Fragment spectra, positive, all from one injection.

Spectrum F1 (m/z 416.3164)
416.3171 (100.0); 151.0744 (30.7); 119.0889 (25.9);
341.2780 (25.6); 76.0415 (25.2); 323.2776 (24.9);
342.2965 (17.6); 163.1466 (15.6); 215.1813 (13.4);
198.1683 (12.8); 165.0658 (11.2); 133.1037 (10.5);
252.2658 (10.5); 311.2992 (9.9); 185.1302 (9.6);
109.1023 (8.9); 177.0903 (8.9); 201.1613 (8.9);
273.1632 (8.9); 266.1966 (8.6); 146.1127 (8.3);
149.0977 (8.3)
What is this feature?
[M+H-H2O]+ of C26H43NO4; probably Glycolithocholic acid, CC(CCC(=O)NCC(=O)O)C1CCC2C3CCC4CC(O)CCC4(C)C3CCC12C or a near isomer. Retention 8.7 min.

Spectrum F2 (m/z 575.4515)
227.2007 (100.0) (C14H27O2+); 199.1693 (77.6) (C12H23O2+); 200.1725 (17.1);
255.2312 (15.4) (C16H31O2+); 228.2051 (14.0); 171.1382 (13.4) (C10H19O2+);
572.5504 (7.6); 311.2901 (6.3); 267.2852 (5.6);
256.2351 (5.2); 573.5590 (4.4); 573.3892 (4.3);
573.5288 (3.9); 172.1422 (3.5); 201.1779 (3.3);
135.1176 (3.0); 559.4658 (2.6); 573.4418 (2.6);
166.1315 (2.5); 321.3287 (2.5); 557.4563 (2.3);
161.1406 (2.3)
Annotation?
Ion formula probably C32H63O8+. A better scan would help confirm this. (p = 0.80). Retention 8.7 min.
Candidates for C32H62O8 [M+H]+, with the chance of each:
  CCCCCCCCCCCC(=O)OCCOCCOCCOCCOCCOC(=O)CCCCCCCCC: 0.10
  other: 0.90

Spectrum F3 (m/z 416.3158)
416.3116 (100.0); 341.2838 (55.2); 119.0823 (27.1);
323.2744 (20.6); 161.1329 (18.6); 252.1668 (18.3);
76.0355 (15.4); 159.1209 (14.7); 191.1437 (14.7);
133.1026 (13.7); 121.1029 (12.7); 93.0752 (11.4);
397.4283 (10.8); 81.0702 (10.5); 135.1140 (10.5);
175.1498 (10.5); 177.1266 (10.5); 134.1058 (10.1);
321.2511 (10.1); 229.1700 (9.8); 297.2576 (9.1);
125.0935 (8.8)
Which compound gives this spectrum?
Losses from the precursor: C2H5NO2 to 341.2838. Fragments with one fitting formula: 161.1329 C12H17+, 81.0702 C6H9+. Retention 8.7 min.

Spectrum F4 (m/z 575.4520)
199.1701 (100.0) (C12H23O2+); 227.2004 (93.2) (C14H27O2+); 255.2341 (65.2);
171.1377 (54.6) (C10H19O2+); 200.1732 (9.6); 256.2307 (8.7);
228.2045 (8.4); 573.4156 (8.0); 573.5488 (7.5);
308.2948 (6.4); 175.1458 (6.2); 95.0860 (4.7) (C7H11+);
227.0643 (4.3); 572.5568 (4.3); 254.2487 (4.2);
322.3407 (4.2); 572.4048 (4.2); 255.1509 (4.0);
172.1393 (3.9); 227.1493 (3.9); 279.2266 (3.7);
403.3576 (3.7)
Which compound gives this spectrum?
Ion formula probably C32H63O8+. A better scan would help confirm this. (p = 0.79). Retention 8.7 min.

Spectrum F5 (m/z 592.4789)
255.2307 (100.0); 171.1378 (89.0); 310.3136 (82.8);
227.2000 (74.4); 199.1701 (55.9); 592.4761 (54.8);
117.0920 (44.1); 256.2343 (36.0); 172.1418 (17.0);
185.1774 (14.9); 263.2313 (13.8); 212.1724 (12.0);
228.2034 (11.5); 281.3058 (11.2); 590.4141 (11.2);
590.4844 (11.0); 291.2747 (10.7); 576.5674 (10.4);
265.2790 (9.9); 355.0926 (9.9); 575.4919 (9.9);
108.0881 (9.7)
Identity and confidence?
Ion formula probably C32H66NO8+. A better scan would help confirm this. Retention 8.8 min.

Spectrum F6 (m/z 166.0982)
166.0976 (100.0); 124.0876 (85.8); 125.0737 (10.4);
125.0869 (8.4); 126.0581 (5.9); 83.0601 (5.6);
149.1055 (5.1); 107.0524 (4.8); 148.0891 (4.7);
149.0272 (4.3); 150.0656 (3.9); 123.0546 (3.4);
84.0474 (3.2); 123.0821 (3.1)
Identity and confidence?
Ion formula C8H12N3O+; adduct and structure open. A better scan would help confirm this. Retention 8.8 min.

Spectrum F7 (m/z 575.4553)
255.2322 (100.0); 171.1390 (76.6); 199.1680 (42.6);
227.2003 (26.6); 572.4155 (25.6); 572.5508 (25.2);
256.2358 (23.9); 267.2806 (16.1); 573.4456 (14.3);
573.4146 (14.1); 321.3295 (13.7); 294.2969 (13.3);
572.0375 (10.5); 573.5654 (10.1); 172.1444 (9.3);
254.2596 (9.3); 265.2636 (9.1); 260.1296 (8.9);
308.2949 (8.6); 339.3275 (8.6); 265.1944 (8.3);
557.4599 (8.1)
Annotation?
Ion formula probably C32H63O8+. A better scan would help confirm this. Retention 8.8 min.

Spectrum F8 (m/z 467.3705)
467.3726 (100.0) (precursor); 98.9842 (61.4); 99.1164 (11.4) (C7H15+);
164.1002 (10.2); 267.1440 (10.2); 87.0797 (9.9) (C5H11O+);
227.0964 (8.7); 297.0864 (8.7); 117.0909 (8.1) (C6H13O2+);
244.2137 (8.1); 405.3696 (7.5) (C25H50NaO2+ loss of CH2O3); 198.1300 (7.2);
465.4220 (6.9); 84.0886 (6.3); 173.1270 (6.3);
201.1635 (6.3) (C15H21+); 227.2013 (6.3) (C14H27O2+); 350.1725 (6.3);
422.7478 (6.3); 310.8417 (6.0); 126.0197 (5.7);
298.0825 (5.7)
Identity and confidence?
Ion formula probably C26H52NaO5+. Another ion of the same compound would help confirm this. (p = 0.67). Retention 8.8 min.

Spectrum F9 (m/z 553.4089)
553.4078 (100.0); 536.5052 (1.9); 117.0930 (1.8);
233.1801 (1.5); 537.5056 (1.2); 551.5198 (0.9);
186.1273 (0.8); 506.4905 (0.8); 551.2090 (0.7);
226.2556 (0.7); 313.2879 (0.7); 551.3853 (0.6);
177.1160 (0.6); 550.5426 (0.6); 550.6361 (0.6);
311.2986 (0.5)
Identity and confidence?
Ion formula probably C30H58NaO7+. A better scan would help confirm this. Retention 8.8 min.

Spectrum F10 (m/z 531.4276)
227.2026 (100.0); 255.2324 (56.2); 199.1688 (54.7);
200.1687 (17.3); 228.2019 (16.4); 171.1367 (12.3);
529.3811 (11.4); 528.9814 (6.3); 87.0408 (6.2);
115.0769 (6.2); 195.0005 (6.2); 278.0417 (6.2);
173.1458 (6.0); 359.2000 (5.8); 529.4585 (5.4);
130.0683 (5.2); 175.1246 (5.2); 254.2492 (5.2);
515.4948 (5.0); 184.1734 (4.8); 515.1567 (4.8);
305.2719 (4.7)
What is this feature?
Ion formula C30H59O7+; adduct and structure open. A better scan would help confirm this. Retention 8.8 min.

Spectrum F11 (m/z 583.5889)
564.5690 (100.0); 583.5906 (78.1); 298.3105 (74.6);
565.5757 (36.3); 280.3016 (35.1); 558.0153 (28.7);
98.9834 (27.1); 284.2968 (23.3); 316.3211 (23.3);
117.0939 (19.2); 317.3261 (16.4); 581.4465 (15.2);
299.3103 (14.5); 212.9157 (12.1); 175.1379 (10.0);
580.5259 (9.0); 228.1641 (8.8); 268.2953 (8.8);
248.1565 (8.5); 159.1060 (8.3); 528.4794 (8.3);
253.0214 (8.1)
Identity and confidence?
Losses from the precursor: H2O to 565.5757. Retention 8.9 min.

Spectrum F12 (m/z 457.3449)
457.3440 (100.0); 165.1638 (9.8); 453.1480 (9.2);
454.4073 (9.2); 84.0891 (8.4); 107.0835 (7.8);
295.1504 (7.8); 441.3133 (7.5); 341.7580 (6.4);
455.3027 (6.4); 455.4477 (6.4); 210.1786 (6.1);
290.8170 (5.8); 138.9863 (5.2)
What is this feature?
Ion formula probably C28H45N2O3+. A better scan would help confirm this. Retention 8.9 min.

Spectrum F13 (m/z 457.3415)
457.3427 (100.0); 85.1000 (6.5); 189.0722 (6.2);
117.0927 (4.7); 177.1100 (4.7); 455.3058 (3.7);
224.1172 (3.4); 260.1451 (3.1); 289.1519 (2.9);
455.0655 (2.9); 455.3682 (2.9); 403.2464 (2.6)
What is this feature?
Ion formula probably C28H45N2O3+. A better scan would help confirm this. Retention 8.9 min.

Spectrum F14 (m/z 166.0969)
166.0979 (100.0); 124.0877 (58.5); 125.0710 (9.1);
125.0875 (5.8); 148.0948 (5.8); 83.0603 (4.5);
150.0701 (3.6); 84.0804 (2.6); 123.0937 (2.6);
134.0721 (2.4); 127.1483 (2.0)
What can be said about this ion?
Ion formula C8H12N3O+; adduct and structure open. A better scan would help confirm this. Retention 9.0 min.

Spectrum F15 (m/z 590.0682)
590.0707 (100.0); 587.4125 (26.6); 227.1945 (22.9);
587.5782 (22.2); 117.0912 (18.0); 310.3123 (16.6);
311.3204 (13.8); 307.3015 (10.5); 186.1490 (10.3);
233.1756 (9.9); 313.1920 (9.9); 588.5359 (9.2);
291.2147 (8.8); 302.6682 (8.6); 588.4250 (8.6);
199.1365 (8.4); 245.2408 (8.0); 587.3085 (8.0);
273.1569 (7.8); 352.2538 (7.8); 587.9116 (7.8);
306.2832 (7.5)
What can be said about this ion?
Likely inorganic or metal-containing ion. A better scan would help confirm this. (p = 0.78). Retention 9.0 min.

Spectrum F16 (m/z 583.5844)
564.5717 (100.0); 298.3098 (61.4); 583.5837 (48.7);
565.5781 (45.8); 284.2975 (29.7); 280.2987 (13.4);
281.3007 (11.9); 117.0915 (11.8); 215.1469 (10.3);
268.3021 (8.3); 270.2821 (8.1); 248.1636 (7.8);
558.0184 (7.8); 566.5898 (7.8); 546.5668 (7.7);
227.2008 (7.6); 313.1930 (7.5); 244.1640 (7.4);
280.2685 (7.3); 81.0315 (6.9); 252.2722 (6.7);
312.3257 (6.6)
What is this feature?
Fragments with one fitting formula: 117.0915 C6H13O2+. Retention 9.0 min.

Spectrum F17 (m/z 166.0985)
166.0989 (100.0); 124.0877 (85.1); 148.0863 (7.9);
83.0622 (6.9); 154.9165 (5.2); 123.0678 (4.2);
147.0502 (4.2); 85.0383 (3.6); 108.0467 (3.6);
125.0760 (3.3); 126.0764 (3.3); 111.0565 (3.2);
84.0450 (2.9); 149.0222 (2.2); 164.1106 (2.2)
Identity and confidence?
Losses from the precursor: C2H2O to 124.0877. Fragments with one fitting formula: 148.0863 C8H10N3+. Retention 9.0 min.

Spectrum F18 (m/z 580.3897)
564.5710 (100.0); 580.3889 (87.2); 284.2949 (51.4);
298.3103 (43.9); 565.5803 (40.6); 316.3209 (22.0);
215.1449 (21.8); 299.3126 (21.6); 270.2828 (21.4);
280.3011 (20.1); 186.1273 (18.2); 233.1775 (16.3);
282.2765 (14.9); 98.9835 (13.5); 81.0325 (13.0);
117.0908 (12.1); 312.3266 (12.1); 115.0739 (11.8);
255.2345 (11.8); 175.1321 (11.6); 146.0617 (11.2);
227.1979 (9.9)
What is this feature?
Unassigned. Retention 9.0 min.

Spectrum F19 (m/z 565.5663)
565.5652 (100.0) (precursor); 310.3080 (95.5) (C20H40NO+); 282.2803 (83.8) (C18H36NO+);
299.3121 (30.9); 281.2961 (29.2) (C18H37N2+); 309.3239 (18.8) (C20H41N2+);
327.3344 (18.8) (C20H43N2O+); 563.3800 (18.4); 117.0922 (16.6);
233.1778 (16.4); 311.3155 (15.3); 283.2831 (12.4);
227.1970 (12.2); 132.1071 (11.8); 562.5237 (11.8);
520.5164 (11.0); 175.1300 (10.8); 311.2727 (10.1);
84.9180 (8.7); 118.0784 (8.3); 83.0515 (8.1);
115.0813 (8.1)
Identity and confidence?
Ion formula probably C36H73N2O2+. (p = 0.65). Retention 9.1 min.
Candidates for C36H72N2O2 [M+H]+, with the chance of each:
  N-[2-(hexadecanoylamino)ethyl]octadecanamide, CCCCCCCCCCCCCCCCCC(=O)NCCNC(=O)CCCCCCCCCCCCCCC: 0.37
  N-[4-(hexadecanoylamino)butyl]hexadecanamide, CCCCCCCCCCCCCCCC(=O)NCCCCNC(=O)CCCCCCCCCCCCCCC: 0.06
  other: 0.57

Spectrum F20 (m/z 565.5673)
565.5693 (100.0) (precursor); 310.3112 (97.9) (C20H40NO+); 282.2772 (82.5) (C18H36NO+);
311.3172 (27.4); 563.3832 (26.3); 283.2832 (25.3);
327.3323 (24.1); 281.3027 (17.9); 299.2986 (14.8);
233.1758 (12.1); 309.3272 (11.9) (C20H41N2+); 99.0795 (10.9) (C6H11O+);
547.5264 (10.5); 562.5172 (9.7); 227.2026 (9.5);
255.2391 (9.5); 117.0917 (9.3) (C6H13O2+); 296.3008 (9.3);
285.2435 (7.6); 281.2625 (7.4); 176.1408 (7.2);
129.0584 (6.8)
Annotation?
Ion formula probably C36H73N2O2+. (p = 0.60). Retention 9.1 min.
Candidates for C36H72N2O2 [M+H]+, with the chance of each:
  N-[2-(hexadecanoylamino)ethyl]octadecanamide, CCCCCCCCCCCCCCCCCC(=O)NCCNC(=O)CCCCCCCCCCCCCCC: 0.20
  N-[4-(hexadecanoylamino)butyl]hexadecanamide, CCCCCCCCCCCCCCCC(=O)NCCCCNC(=O)CCCCCCCCCCCCCCC: 0.17
  other: 0.63

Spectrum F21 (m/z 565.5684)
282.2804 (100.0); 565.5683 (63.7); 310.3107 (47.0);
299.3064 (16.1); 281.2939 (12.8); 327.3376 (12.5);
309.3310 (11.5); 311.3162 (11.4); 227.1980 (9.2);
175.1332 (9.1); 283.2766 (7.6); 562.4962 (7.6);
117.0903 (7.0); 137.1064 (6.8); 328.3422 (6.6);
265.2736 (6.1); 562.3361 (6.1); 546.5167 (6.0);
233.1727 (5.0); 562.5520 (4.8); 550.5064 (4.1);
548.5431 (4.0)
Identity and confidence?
Ion formula probably C36H73N2O2+. A better scan would help confirm this. Retention 9.1 min.

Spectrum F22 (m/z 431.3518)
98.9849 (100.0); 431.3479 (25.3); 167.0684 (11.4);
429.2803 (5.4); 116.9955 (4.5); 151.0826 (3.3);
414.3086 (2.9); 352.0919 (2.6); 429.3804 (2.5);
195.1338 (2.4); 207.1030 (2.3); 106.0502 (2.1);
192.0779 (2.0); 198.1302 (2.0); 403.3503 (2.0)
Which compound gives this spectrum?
Ion formula probably C28H47O3+. A better scan would help confirm this. Much of the strong signal is not assigned to this ion. Retention 9.1 min.

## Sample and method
Organism: Homo sapiens
MS platform: maXis impact HD
Run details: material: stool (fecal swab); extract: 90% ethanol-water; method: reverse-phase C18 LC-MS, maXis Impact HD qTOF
Dataset: American Gut Phase 1 - Metabolomics
Tags: human, stool, fecal, metabolome
